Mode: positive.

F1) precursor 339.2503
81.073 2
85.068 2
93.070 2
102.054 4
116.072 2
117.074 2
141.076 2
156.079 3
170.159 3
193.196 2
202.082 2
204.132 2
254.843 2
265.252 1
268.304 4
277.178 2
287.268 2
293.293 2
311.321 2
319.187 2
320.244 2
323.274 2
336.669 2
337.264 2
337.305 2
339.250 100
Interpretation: Tentative composition C20H35O4+. This scan alone may not settle the call. RT = 421 s

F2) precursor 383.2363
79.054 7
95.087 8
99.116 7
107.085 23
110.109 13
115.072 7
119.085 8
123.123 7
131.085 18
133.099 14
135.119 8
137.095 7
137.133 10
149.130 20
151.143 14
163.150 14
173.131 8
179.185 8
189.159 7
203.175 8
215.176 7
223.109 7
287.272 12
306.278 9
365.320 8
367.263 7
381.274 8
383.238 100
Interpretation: Tentative composition C19H36NaO6+. This ion alone may not settle the call. RT = 423 s

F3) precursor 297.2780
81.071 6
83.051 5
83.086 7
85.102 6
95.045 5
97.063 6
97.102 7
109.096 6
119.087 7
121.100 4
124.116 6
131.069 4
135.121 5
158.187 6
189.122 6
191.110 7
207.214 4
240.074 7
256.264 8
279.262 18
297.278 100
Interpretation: Ion formula C19H37O2+; adduct and structure open. RT = 425 s

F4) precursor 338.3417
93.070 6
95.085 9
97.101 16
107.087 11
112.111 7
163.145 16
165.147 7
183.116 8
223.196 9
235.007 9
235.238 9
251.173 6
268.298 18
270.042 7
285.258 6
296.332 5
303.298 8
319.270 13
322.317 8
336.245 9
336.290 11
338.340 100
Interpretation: Tentative composition C22H44NO+. RT = 425 s

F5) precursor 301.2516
79.054 21 C6H7+
81.034 78 C5H5O+
81.071 31
95.049 88 C6H7O+
95.083 25
97.102 13 C7H13+
105.068 9 C8H9+ loss of C13H24O
107.049 36 C7H7O+ loss of C14H26
107.088 9
109.056 8
109.101 15 C8H13+ loss of C13H20O
121.103 21
133.101 9 C10H13+ loss of C11H20O
135.080 11 C9H11O+ loss of C12H22
135.114 10
147.117 8 C11H15+ loss of C10H18O
149.095 7 C10H13O+ loss of C11H20
149.132 9 C11H17+ loss of C10H16O
151.149 16
159.120 9
161.098 11
161.133 10 C12H17+ loss of C9H16O
165.128 32 C11H17O+ loss of C10H16
190.130 8
199.143 9
205.159 18 C14H21O+ loss of C7H12
219.173 9 C15H23O+ loss of C6H10
301.253 100 precursor
Interpretation: Ion formula C21H33O+; adduct and structure open. This scan alone may not settle the call. (p = 0.96). RT = 426 s.
Chance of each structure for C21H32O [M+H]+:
Allylestrenol, C=CCC1(O)CCC2C3CCC4=CCCCC4C3CCC21C, p=42%
5alpha-Pregn-2-en-20-one, CC(=O)C1CCC2C3CCC4CC=CCC4(C)C3CCC12C, p=9%
CC(=O)C1CCC2C3CCC4CCC=CC4(C)C3CCC12C, p=5%
other, p=44%

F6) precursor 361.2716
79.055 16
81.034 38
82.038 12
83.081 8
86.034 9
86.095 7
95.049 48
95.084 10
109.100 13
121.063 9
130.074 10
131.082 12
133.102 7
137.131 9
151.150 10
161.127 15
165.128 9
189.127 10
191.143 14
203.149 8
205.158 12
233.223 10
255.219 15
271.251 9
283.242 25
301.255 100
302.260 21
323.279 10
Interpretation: Tentative composition C23H37O3+. RT = 428 s

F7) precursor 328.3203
90.091 95 C4H12NO+
109.102 7
117.045 4
178.992 6
207.204 4
207.214 6
237.247 5
256.268 10
269.205 4
275.008 6
286.697 6
287.180 4
287.218 4
293.288 5
310.312 16
311.304 12
326.326 4
328.323 100 precursor
Interpretation: C20H42NO2+; most likely C20H41NO2 as [M+H]+. No structure assigned. (p = 0.88). RT = 428 s.
Chance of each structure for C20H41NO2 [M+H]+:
N-(3-hydroxybutyl)hexadecanamide, CCCCCCCCCCCCCCCC(=O)NCCC(C)O, p=16%
N-(2-hydroxybutyl)hexadecanamide, CCCCCCCCCCCCCCCC(=O)NCC(O)CC, p=8%
other, p=76%

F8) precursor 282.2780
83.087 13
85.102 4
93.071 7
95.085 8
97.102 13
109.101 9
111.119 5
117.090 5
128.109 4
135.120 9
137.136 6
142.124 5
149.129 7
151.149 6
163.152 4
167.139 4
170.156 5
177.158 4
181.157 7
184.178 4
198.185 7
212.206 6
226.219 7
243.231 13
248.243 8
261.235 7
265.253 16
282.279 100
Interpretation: Tentative composition C18H36NO+. This scan alone may not settle the call. RT = 433 s

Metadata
Species: Homo sapiens
Acquired on: maXis
Study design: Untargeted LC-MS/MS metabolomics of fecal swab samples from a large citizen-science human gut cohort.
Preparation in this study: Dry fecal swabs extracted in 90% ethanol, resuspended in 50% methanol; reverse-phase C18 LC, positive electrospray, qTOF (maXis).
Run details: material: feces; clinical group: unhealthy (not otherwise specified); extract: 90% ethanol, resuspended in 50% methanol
Data set: AmericanGut3K dataset
Repository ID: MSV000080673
